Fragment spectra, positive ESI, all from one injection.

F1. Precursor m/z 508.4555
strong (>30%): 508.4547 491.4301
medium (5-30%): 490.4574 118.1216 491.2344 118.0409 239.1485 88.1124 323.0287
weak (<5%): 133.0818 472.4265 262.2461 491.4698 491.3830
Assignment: Precursor loses NH3 to 491.4301. C28H62NO6+; most likely C28H58O6 as [M+NH4]+. No structure assigned. This scan alone may not settle the call. Confidence 0.84. tR 4.5 min.
Chance of each structure for C28H58O6 [M+NH4]+: 2-[2-[2-[2-(2-octadecoxyethoxy)ethoxy]ethoxy]ethoxy]ethanol, CCCCCCCCCCCCCCCCCCOCCOCCOCCOCCOCCO (0.44); none of these (0.56)

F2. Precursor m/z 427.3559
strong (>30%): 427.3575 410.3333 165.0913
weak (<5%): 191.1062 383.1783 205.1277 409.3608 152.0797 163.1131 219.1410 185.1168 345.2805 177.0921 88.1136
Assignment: Tentative composition C29H47O2+. This ion alone may not settle the call. tR 4.9 min.

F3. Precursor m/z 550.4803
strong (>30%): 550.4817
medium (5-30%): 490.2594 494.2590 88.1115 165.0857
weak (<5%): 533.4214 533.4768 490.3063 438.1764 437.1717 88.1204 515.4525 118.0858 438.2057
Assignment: Low-mass fragments fit 118.0858 C5H12NO2+, 88.1115 C5H14N+. tR 5.0 min.

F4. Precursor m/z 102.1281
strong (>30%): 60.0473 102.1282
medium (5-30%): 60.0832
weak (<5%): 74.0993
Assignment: Tentative composition C6H16N+. tR 5.0 min.

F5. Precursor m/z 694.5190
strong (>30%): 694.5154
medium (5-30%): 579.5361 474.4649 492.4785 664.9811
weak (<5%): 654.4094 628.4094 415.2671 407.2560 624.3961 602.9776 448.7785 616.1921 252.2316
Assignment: Tentative formulas, best first: C38H73NNaO8+ (score 0.20, explains 55%). tR 5.1 min.

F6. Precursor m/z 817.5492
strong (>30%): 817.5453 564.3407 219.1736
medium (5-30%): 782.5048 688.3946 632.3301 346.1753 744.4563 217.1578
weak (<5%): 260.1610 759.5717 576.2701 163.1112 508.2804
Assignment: C48H73N4O7+; most likely C48H69N3O7 as [M+NH4]+. No structure assigned. Class: Benzene and substituted derivatives. Confidence 0.74. tR 5.3 min.
Chance of each structure for C48H69N3O7 [M+NH4]+: CC(C)(C)c1cc(Cn2c(=O)n(Cc3cc(C(C)(C)C)c(O)c(C(C)(C)C)c3)c(=O)n(C(O)c3cc(C(C)(C)C)c(O)c(C(C)(C)C)c3)c2=O)cc(C(C)(C)C)c1O (in silico) (0.12); CC(C)(C)c1cc(Cn2c(=O)n(Cc3cc(C(C)(C)C)c(O)c(C(C)(C)C)c3)c(=O)n(Cc3cc(C(C)(C)C)c(O)c(C(C)(C)CO)c3)c2=O)cc(C(C)(C)C)c1O (in silico) (0.04); none of these (0.84)

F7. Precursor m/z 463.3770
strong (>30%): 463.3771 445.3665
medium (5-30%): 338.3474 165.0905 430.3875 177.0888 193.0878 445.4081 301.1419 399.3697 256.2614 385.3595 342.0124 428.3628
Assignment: Precursor loses H2O to 445.3665. Tentative composition C29H51O4+. tR 5.5 min.

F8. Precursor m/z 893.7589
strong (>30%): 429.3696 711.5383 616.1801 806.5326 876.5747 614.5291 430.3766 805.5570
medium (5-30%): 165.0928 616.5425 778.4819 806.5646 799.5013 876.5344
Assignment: Tentative composition C58H101O6+. This ion alone may not settle the call. tR 5.5 min.

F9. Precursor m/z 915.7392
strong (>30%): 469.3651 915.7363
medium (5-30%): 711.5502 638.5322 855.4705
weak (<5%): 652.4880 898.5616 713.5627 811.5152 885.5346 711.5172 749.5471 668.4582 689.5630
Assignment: Tentative composition C58H100NaO6+. This scan alone may not settle the call. Confidence 0.71. tR 5.5 min.

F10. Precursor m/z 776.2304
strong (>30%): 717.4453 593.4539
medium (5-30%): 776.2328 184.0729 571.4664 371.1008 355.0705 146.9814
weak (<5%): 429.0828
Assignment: Likely siloxane background ion. This scan alone may not settle the call. Confidence 0.93. tR 5.5 min.

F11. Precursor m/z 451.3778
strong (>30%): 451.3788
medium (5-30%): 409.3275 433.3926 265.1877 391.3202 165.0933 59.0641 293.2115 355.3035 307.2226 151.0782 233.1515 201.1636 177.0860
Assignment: Tentative composition C28H51O4+. tR 5.6 min.

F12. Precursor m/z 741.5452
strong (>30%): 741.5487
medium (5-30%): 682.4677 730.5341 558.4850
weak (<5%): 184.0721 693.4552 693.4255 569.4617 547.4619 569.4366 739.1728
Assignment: Tentative composition C39H79N2NaO7P+. This scan alone may not settle the call. tR 5.6 min.

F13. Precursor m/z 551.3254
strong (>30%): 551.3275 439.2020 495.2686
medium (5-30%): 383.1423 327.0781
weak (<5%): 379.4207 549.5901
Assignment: [M+H]+ of C34H47O4P; best candidate, uncertain: bis(2,4-ditert-butylphenyl) phenyl phosphate, CC(C)(C)c1ccc(OP(=O)(Oc2ccccc2)Oc2ccc(C(C)(C)C)cc2C(C)(C)C)c(C(C)(C)C)c1. Class: Organic phosphoric acids and derivatives. Confidence 0.55. tR 5.6 min.
Chance of each structure for C34H47O4P [M+H]+: bis(2,4-ditert-butylphenyl) phenyl phosphate, CC(C)(C)c1ccc(OP(=O)(Oc2ccccc2)Oc2ccc(C(C)(C)C)cc2C(C)(C)C)c(C(C)(C)C)c1 (0.55); none of these (0.45)

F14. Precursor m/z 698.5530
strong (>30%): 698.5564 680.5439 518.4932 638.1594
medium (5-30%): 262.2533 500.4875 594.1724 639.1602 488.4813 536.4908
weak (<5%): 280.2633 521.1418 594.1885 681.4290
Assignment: Precursor loses H2O to 680.5439, C6H12O6 to 518.4932. tR 5.6 min.

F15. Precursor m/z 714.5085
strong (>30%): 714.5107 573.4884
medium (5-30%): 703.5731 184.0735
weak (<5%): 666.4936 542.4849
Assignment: Precursor loses C2H8NO4P to 573.4884. Tentative composition C39H73NO8P+. Confidence 0.80. tR 5.9 min.

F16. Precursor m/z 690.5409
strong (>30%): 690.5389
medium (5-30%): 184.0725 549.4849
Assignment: [M+H]+ of PC O-30:1, C38H76NO7P. Confidence 0.94. tR 6.3 min.

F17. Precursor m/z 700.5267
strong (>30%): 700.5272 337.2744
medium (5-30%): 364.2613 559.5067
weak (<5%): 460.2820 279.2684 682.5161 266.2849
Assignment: Precursor loses C2H8NO4P to 559.5067. A weak lead: PE O-34:3, C39H74NO7P, [M+H]+. Confidence 0.58. tR 6.8 min.

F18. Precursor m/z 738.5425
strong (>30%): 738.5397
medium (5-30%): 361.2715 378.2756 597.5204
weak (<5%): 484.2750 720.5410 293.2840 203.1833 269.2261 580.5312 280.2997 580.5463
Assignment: Tentative composition C42H77NO7P+. The call may need more than this one scan. tR 6.9 min.

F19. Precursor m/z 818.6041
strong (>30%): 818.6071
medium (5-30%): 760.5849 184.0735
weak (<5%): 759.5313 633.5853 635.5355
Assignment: Precursor loses C3H9N to 759.5313. Tentative composition C48H85NO7P+. Class: Glycerophospholipids. Confidence 0.83. tR 7.0 min.

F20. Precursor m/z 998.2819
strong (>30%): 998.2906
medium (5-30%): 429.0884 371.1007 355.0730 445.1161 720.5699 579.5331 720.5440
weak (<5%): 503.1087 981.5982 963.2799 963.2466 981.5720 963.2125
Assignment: Likely siloxane background ion. This scan alone may not settle the call. Confidence 0.93. tR 7.2 min.

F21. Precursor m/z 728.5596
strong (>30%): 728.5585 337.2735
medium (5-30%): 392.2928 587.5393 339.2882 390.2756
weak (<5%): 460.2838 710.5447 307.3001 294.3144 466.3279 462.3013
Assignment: Precursor loses C2H8NO4P to 587.5393. A weak lead: PE O-36:3, C41H78NO7P, [M+H]+. Confidence 0.52. tR 7.3 min.

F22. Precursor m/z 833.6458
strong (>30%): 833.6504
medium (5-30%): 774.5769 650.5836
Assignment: Precursor loses C3H9N to 774.5769. Likely the lipid SM 42:3;O2 (C47H91N2O6P, [M+Na]+). Confidence 0.80. tR 7.3 min.

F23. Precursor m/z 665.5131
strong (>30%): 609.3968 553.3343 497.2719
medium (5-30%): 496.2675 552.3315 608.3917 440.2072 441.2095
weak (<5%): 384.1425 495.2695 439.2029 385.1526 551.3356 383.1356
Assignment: Tentative composition C41H70NaO5+. This ion alone may not settle the call. tR 7.6 min.

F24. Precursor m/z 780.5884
strong (>30%): 780.5789
medium (5-30%): 389.3046 392.2941 639.5603
weak (<5%): 597.4793 721.4628 512.2993 762.5884 778.1178 307.2994 184.0770 294.3195 466.3229 721.4944
Assignment: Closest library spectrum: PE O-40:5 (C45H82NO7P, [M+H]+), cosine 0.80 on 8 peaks; too weak to name it. tR 7.7 min.

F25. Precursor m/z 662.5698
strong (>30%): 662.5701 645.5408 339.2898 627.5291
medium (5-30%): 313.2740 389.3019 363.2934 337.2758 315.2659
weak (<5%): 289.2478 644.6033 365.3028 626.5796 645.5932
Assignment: The ion is C41H76NO5+. This scan alone may not settle the call. tR 7.9 min.

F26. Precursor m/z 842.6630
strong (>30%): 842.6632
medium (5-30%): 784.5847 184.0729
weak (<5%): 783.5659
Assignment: C48H93NO8P+; most likely C48H92NO8P as [M+H]+. No structure assigned. Class: Glycerophospholipids. Confidence 0.82. tR 8.0 min.

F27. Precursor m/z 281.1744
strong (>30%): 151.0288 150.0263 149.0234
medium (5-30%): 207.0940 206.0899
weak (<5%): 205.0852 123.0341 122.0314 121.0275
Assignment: Tentative composition C16H25O4+. The call may need more than this one scan. Much of the strong signal is not assigned to this ion. tR 8.0 min.

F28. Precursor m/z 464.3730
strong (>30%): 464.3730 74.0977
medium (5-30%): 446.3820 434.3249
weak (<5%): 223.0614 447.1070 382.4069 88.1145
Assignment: Tentative composition C28H50NO4+. This scan alone may not settle the call. tR 8.1 min.

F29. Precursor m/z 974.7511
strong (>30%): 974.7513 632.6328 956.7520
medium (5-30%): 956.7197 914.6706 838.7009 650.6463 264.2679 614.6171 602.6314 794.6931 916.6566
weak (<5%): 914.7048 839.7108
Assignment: Precursor loses C6H12O6 to 794.6931, C12H20O10 to 650.6463. Likely the lipid Hex2Cer 42:1;O2 (C54H103NO13, [M+H]+). Confidence 0.86. tR 8.2 min.

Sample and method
Sample origin: Homo sapiens
Sample metadata: clinical group: normoglycemic; neuropathy: absent; material: plasma; method: reversed-phase LC-MS positive mode QTOF
Dataset: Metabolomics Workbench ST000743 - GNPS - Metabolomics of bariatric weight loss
